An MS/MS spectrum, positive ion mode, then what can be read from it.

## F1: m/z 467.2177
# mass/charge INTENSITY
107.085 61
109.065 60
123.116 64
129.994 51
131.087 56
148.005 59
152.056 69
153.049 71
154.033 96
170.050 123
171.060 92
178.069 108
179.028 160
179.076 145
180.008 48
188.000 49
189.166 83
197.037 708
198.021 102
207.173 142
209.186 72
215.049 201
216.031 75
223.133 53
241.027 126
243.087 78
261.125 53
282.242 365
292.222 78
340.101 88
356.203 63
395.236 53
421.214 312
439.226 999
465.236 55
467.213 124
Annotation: Low-mass fragments fit 109.065 C7H9O+, 107.085 C8H11+. tR 265 s.

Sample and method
Sample origin: Cyanobacteria
Mass spectrometer: maXis
Data set: Cyanobacteria Plate 32 33 34
